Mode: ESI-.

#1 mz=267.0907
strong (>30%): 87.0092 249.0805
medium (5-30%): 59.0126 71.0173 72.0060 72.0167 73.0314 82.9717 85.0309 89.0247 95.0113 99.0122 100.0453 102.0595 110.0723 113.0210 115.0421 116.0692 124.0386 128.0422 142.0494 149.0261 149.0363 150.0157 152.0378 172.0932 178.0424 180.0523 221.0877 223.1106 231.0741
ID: Neutral losses: H2O to 249.0805. Low-mass fragments fit 87.0092 C3H3O3-, 59.0126 C2H3O2-. No confident formula. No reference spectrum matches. Retention 381 s.

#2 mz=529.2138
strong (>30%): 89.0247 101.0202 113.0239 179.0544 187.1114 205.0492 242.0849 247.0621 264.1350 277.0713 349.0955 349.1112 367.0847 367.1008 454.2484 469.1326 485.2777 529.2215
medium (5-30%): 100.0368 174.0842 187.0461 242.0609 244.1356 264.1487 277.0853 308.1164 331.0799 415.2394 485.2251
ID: Low-mass fragments fit 113.0239 C5H5O3-. Often a marker: 113.0239 (hexuronic acid or hexose fragment); isomers are possible. No confident formula. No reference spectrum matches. The spectrum may be mixed. Retention 378 s.

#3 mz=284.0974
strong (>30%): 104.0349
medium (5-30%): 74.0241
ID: Neutral losses: C6H12O6 to 104.0349. Assigned ions: 104.0349 C3H6NO3-, 74.0241 C2H4NO2-. Ion C9H18NO9-, likely [M-H]- of C9H19NO9; structure open. Retention 381 s.
Candidates, with the chance of each: NC(CO)C(=O)OC(O)C(O)C(O)C(O)C(O)CO as [M-H]- (in silico): 0.16 | NC(CO)C(=O)OCC(O)C(O)C(O)CO as [M+HCOO]-: 0.07 | other: 0.77

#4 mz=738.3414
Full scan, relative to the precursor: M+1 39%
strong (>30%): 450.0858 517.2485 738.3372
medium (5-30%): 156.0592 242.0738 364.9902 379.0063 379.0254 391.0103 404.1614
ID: Ranked ion formulas (unconfirmed): C33H57NO15P- (100% of fragment height); C40H53NO10P- (100% of fragment height). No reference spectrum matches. Retention 376 s.

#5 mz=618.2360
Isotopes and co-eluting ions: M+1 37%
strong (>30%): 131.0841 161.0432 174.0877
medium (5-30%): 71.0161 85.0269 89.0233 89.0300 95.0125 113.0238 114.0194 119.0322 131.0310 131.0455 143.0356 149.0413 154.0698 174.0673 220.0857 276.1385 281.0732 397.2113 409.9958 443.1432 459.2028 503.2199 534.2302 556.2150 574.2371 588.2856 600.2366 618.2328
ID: Low-mass fragments fit 114.0194 C4H4NO3-, 89.0233 C3H5O3-. No confident formula. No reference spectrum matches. Retention 380 s.

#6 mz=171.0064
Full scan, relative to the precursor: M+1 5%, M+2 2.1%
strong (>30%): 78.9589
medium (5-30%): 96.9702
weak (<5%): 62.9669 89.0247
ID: Ion formula probably C3H8O6P-. Another ion of the same compound would help confirm this. Retention 375 s.

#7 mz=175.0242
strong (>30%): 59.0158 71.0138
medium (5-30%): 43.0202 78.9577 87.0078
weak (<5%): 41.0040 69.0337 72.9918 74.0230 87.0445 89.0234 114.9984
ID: Fragments: 87.0078 C3H3O3-, 71.0138 C3H3O2-, 43.0202 C2H3O-. Ion C6H7O6-, likely [M-H]- of C6H8O6; structure open. Some main peaks are unassigned, so the spectrum may be mixed. Retention 375 s.

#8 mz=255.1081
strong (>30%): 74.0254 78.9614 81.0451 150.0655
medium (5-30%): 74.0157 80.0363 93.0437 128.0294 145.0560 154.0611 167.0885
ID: Ion formula probably C10H15N4O4-. This scan alone may not settle the call. The spectrum may be mixed. Retention 376 s.
Candidates for C10H16N4O4 [M-H]-, with the chance of each: Histidylthreonine, CC(O)C(NC(=O)C(N)Cc1c[nH]cn1)C(=O)O: 0.17 | Thr-His, CC(O)C(N)C(=O)NC(Cc1cnc[nH]1)C(=O)O: 0.12 | other: 0.71

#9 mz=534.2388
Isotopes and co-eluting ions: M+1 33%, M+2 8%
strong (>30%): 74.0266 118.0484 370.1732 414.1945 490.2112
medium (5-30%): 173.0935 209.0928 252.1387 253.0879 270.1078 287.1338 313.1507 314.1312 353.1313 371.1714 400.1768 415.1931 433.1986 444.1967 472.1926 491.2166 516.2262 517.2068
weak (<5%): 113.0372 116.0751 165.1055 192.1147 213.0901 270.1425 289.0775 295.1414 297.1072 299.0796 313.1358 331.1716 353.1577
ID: No confident formula. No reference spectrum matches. Retention 381 s.

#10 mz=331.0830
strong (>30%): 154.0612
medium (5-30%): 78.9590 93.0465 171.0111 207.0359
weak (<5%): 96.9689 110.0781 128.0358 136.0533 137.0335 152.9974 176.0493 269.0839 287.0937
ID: Ion formula probably C17H15O7-. Another ion of the same compound would help confirm this. Some main peaks are unassigned, so the spectrum may be mixed. Retention 381 s.

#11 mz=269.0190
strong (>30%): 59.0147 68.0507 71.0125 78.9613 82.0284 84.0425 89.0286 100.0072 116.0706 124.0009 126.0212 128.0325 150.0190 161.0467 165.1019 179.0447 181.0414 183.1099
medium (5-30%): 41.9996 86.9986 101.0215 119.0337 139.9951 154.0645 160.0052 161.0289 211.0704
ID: Ion C8H10N2NaO5S-, likely [M+Na-2H]- of C8H12N2O5S; structure open. Another ion of the same compound would help confirm this. Retention 381 s.

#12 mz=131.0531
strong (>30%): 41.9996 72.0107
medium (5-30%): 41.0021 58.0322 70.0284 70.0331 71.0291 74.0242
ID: Low-mass fragments fit 41.0021 C2HO-. No confident formula. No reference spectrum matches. Retention 379 s.

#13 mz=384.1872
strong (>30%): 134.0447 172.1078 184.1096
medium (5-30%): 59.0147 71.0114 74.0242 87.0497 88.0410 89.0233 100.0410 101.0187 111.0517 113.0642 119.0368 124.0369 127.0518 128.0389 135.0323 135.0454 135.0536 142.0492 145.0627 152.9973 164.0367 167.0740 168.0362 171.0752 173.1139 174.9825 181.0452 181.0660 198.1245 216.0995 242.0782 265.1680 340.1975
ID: Neutral losses: CO2 to 340.1975. Low-mass fragments fit 100.0410 C4H6NO2-, 74.0242 C2H4NO2-, 59.0147 C2H3O2-. Often a marker: 74.0242 (glycinate); isomers are possible. No confident formula. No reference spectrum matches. Retention 376 s.

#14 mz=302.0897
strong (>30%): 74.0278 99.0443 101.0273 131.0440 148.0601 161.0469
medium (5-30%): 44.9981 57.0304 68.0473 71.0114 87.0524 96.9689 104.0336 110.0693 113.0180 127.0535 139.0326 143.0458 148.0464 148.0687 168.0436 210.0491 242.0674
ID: Neutral losses: C2H4O2 to 242.0674. Low-mass fragments fit 104.0336 C3H6NO3-. No confident formula. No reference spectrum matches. Retention 375 s.

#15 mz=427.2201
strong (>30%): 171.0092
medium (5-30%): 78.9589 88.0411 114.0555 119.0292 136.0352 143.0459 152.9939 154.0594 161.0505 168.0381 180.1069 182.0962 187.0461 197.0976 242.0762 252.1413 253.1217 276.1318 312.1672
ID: Low-mass fragments fit 114.0555 C5H8NO2-, 88.0411 C3H6NO2-. No confident formula. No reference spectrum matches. Retention 377 s.

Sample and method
Species: Homo sapiens
Instrument: ABI Sciex 6600 TripleTOF
Run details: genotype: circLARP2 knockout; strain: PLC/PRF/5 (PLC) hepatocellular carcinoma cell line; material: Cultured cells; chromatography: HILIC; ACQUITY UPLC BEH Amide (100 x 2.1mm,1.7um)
Project: A Mammalian Conserved Circular RNA CircLARP2 Regulates Hepatocellular Carcinoma Metastasis and Lipid Metabolism (Part 1)
Repository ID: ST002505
